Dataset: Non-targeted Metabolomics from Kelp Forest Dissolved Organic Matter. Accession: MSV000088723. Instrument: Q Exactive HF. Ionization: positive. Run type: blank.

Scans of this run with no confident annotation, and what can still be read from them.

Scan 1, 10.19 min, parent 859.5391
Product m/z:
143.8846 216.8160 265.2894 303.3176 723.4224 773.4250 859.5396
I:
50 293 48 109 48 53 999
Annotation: Ion formula C43H80NaO15+; adduct and structure open. Another ion of the same compound would help confirm this.

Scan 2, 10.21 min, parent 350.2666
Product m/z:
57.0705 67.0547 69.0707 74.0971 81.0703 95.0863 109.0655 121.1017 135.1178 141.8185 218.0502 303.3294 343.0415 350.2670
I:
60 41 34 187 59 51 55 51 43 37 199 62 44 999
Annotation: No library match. No confident formula. Low-mass fragments fit 121.1017 C9H13+, 109.0655 C7H9O+, 81.0703 C6H9+, 74.0971 C4H12N+, 67.0547 C5H7+, 57.0705 C4H9+.

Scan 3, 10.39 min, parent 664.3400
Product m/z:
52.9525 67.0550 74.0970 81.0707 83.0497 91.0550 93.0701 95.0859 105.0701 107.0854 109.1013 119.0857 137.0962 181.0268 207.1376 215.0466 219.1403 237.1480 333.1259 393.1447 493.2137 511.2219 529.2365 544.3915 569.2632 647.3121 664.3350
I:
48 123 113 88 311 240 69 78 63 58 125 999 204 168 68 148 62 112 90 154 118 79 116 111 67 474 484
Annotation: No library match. No confident formula. Low-mass fragments fit 137.0962 C9H13O+, 119.0857 C9H11+, 109.1013 C8H13+, 107.0854 C8H11+, 105.0701 C8H9+, 95.0859 C7H11+, 93.0701 C7H9+, 83.0497 C5H7O+, 74.0970 C4H12N+.
